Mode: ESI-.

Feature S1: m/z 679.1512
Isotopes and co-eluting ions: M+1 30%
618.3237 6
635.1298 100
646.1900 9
Ion formula probably C30H31O18-. This scan alone may not settle the call. Elutes at 49.8 min. CE 35.

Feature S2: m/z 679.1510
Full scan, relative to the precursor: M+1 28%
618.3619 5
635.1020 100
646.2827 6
Ion formula probably C30H31O18-. This scan alone may not settle the call. Much of the strong signal is not assigned to this ion. Elutes at 49.8 min. CE 35.

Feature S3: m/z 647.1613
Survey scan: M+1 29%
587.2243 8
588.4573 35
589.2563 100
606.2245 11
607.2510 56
Composition C30H31O16-; not identified further. This scan alone may not settle the call. Much of the strong signal is not assigned to this ion. Elutes at 50.0 min. CE 35.

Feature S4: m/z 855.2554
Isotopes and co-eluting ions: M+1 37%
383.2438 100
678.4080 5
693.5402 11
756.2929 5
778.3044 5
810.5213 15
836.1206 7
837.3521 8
Ion formula probably C38H47O22-. Confidence 0.52. Elutes at 49.6 min. CE 35.

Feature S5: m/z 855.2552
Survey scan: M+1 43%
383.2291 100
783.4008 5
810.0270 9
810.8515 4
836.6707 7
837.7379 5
Ion formula probably C38H47O22-. Confidence 0.57. Elutes at 49.6 min. CE 35.

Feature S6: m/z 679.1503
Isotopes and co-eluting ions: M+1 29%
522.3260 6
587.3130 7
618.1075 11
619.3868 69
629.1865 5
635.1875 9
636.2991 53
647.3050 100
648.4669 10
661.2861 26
Composition C30H31O18-; not identified further. This scan alone may not settle the call. Much of the strong signal is not assigned to this ion. Elutes at 49.5 min. CE 35.

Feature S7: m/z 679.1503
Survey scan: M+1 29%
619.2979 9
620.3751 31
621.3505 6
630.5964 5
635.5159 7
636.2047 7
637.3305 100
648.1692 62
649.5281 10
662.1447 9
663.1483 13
Ion formula probably C30H31O18-. This scan alone may not settle the call. Much of the strong signal is not assigned to this ion. Elutes at 49.5 min. CE 35.

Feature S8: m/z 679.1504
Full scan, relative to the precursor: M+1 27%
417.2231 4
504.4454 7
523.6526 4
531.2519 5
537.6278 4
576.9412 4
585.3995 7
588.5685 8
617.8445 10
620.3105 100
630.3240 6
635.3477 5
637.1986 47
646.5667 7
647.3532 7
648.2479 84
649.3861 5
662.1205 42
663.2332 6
Ion formula probably C30H31O18-. This scan alone may not settle the call. Much of the strong signal is not assigned to this ion. Elutes at 49.6 min. CE 35.

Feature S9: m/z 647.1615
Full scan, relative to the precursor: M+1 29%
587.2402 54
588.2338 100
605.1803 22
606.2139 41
Composition C30H31O16-; not identified further. This scan alone may not settle the call. Much of the strong signal is not assigned to this ion. Elutes at 49.9 min. CE 35.

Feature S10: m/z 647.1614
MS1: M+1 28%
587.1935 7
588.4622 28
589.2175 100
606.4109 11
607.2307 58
Composition C30H31O16-; not identified further. This scan alone may not settle the call. Much of the strong signal is not assigned to this ion. Elutes at 50.0 min. CE 35.

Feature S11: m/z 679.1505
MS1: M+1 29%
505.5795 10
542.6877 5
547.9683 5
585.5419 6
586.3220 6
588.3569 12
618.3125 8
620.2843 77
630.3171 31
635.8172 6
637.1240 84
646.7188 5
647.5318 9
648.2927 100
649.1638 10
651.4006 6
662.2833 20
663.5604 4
Ion formula probably C30H31O18-. Much of the strong signal is not assigned to this ion. Elutes at 49.5 min. CE 35.

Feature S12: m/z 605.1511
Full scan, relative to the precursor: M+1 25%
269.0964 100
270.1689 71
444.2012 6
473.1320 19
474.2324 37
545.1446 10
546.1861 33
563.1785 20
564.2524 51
Composition C28H29O15-; not identified further. This scan alone may not settle the call. Much of the strong signal is not assigned to this ion. Elutes at 50.0 min. CE 35.

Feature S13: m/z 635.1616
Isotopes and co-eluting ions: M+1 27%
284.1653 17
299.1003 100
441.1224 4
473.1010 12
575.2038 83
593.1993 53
Ion formula probably C29H31O16-. This scan alone may not settle the call. Much of the strong signal is not assigned to this ion. Elutes at 49.8 min. CE 35.

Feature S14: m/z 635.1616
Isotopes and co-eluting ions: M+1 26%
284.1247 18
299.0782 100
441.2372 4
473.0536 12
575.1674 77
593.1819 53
Composition C29H31O16-; not identified further. This scan alone may not settle the call. Elutes at 49.8 min. CE 35.

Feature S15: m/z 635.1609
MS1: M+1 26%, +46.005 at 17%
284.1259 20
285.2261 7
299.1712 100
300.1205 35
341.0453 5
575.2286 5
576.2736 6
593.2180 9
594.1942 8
Ion formula probably C29H31O16-. Elutes at 49.5 min. CE 35.

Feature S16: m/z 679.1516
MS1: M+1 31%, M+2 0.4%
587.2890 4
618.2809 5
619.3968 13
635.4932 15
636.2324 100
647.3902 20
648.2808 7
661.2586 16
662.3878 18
Ion formula probably C30H31O18-. Much of the strong signal is not assigned to this ion. Elutes at 49.9 min. CE 35.

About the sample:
Listed for the study as a whole: Petroselinum crispum, blank sample
Mass spectrometer: LTQ-FT (Thermo Fisher Scientific)
Run details: tissue: shoot; cultivar: Paramount; treatment: greenhouse grown, 34S labeled; organism: Petroselinum crispum
Data set: LC-MS analysis of parsley
